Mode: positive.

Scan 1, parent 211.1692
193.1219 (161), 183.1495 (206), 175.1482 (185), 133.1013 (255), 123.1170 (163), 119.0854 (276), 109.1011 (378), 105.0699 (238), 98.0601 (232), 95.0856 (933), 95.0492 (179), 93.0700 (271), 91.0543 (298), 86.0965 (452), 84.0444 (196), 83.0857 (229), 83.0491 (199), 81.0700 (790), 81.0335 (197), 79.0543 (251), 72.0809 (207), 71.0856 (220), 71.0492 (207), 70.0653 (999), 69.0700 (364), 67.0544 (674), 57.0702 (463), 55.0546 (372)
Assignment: Neutral losses: 2 H2O to 175.1482. Small ions: 123.1170 C9H15+, 109.1011 C8H13+, 95.0856 C7H11+, 95.0492 C6H7O+, 93.0700 C7H9+, 83.0857 C6H11+, 83.0491 C5H7O+, 81.0700 C6H9+, 81.0335 C5H5O+, 79.0543 C6H7+, 71.0856 C5H11+, 71.0492 C4H7O+, 69.0700 C5H9+, 67.0544 C5H7+, 57.0702 C4H9+, 55.0546 C4H7+. No formula scored well. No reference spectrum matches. Retention time: 9 s.

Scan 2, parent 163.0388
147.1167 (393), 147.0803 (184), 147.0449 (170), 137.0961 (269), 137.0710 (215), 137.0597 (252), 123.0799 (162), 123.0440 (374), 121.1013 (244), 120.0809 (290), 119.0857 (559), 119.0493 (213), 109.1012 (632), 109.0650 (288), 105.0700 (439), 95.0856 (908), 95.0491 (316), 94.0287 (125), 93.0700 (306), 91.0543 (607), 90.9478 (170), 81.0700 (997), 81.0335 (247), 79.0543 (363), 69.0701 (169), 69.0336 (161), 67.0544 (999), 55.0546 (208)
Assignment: Neutral losses: CO2 to 119.0493. Small ions: 123.0440 C7H7O2+, 94.0287 C5H4NO+, 91.0543 C7H7+, 81.0335 C5H5O+, 69.0336 C4H5O+, 55.0546 C4H7+. Often a marker: 91.0543 (benzyl or tropylium); isomers are possible. No formula scored well. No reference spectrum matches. Retention time: 9 s.

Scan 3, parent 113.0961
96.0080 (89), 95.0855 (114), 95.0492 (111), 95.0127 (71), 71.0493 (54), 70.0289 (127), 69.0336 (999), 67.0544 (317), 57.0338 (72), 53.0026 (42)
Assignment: Likely formula C7H12O ([M+H]+, ion C7H13O+). Retention time: 10 s.
Annotated peaks: 95.0855: C7H11+ (loss of H2O) | 71.0493: C4H7O+ (loss of C3H6) | 69.0336: C4H5O+ (loss of C3H8) | 67.0544: C5H7+ (loss of C2H6O) | 57.0338: C3H5O+ (loss of C4H8)
Candidates for C7H12O [M+H]+, with the chance of each: 4-Heptenal, CCC=CCCC=O, p=13% | 2-methylcyclohexanone, CC1CCCCC1=O, p=7% | 1-Hepten-3-one, C=CC(=O)CCCC, p=5% | 1,6-Heptadien-4-ol, C=CCC(O)CC=C, p=3% | other, p=72%

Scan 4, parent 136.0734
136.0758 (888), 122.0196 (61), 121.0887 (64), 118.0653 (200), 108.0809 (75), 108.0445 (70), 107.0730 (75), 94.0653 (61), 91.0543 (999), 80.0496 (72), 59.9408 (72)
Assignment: Small ions: 94.0653 C6H8N+, 80.0496 C5H6N+. No formula scored well. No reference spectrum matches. Retention time: 17 s.

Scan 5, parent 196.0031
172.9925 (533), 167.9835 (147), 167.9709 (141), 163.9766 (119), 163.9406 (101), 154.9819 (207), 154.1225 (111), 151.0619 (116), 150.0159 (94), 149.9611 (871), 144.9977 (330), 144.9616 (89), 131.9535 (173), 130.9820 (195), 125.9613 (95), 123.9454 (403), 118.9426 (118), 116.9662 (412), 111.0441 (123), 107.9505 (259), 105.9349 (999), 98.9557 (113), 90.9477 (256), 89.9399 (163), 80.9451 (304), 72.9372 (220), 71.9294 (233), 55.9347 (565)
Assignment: Likely inorganic or metal-containing ion. Retention time: 19 s.

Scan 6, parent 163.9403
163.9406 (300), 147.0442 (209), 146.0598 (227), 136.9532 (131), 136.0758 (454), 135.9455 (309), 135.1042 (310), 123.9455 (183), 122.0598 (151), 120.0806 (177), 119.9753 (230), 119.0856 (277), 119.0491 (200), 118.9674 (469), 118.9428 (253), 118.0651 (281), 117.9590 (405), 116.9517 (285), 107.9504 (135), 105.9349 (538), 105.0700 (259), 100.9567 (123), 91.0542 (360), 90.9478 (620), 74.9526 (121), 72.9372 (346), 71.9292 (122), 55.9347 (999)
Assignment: Likely inorganic or metal-containing ion. Retention time: 31 s.

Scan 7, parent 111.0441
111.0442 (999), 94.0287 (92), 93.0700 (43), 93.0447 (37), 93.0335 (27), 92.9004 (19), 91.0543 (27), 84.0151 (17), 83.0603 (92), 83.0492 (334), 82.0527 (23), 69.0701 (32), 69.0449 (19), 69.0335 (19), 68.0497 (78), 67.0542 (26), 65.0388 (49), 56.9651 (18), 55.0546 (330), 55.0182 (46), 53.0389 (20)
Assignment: Likely formula C6H6O2 ([M+H]+, ion C6H7O2+). Retention time: 46 s.
Annotated peaks: 111.0442: C6H7O2+ precursor | 93.0335: C6H5O+ (loss of H2O) | 83.0492: C5H7O+ (loss of CO) | 69.0335: C4H5O+ (loss of C2H2O) | 67.0542: C5H7+ (loss of CO2) | 65.0388: C5H5+ (loss of CH2O2) | 55.0546: C4H7+ (loss of C2O2) | 55.0182: C3H3O+ (loss of C3H4O) | 53.0389: C4H5+ (loss of C2H2O2)
Candidates, with the chance of each: Hydroquinone, Oc1ccc(O)cc1 as [M+H]+, p=14% | 6-hydroxyhex-4-ynoic acid, O=C(O)CCC#CCO as [M+H-H2O]+, p=4% | other, p=82%

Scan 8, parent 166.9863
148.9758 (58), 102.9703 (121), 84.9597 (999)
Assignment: Likely inorganic or metal-containing ion. Retention time: 63 s.

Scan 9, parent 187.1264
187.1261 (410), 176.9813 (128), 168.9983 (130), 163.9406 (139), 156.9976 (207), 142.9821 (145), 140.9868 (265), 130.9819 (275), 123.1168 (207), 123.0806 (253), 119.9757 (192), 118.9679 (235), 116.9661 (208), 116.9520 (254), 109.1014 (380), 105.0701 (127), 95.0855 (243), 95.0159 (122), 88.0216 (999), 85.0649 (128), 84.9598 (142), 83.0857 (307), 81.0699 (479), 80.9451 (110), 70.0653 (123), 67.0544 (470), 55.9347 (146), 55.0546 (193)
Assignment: Best ion formula, uncertain: C9H19N2S+. The call may need more than this one scan. Retention time: 68 s.

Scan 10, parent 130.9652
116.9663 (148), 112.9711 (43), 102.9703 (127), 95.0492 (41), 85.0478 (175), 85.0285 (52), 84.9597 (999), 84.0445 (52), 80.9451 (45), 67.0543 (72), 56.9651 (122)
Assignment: Neutral losses: CO to 102.9703, CH2O2 to 84.9597, C2H2O3 to 56.9651. No formula scored well. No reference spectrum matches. Retention time: 77 s.

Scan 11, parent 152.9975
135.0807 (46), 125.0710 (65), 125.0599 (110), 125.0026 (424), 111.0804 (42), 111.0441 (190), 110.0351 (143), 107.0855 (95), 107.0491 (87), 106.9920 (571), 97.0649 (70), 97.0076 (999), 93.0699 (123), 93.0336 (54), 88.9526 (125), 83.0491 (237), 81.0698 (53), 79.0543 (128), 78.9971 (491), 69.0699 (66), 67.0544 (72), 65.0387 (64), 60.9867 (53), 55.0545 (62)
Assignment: Likely metal adduct ion. Retention time: 77 s.

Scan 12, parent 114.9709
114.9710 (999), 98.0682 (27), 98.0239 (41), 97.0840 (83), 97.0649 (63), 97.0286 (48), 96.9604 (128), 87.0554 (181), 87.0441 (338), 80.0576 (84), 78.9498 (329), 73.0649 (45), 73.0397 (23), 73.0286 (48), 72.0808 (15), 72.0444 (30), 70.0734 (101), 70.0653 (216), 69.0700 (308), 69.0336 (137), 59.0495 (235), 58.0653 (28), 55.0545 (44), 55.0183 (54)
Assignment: Neutral losses: H2O to 96.9604, 2 H2O to 78.9498. No formula scored well. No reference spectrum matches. Retention time: 88 s.

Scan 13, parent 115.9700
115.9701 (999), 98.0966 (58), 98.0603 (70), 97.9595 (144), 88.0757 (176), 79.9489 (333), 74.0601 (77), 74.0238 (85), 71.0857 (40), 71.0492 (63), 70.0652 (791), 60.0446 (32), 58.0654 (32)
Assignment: Neutral losses: H2O to 97.9595, 2 H2O to 79.9489. No formula scored well. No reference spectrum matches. Retention time: 90 s.

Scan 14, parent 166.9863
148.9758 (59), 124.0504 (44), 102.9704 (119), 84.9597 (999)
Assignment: Likely inorganic or metal-containing ion. Retention time: 112 s.

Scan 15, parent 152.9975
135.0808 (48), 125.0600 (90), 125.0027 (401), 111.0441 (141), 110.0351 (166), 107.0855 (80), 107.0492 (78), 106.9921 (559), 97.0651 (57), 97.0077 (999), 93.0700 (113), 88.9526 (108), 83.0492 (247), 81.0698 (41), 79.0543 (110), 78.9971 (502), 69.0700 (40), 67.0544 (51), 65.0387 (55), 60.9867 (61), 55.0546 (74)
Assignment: Likely metal adduct ion. Retention time: 126 s.

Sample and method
Mass spectrometer: Q Exactive
Method: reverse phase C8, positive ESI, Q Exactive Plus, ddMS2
Run type: blank
Project: Mice GIMap Large-Intestine Positive
Repository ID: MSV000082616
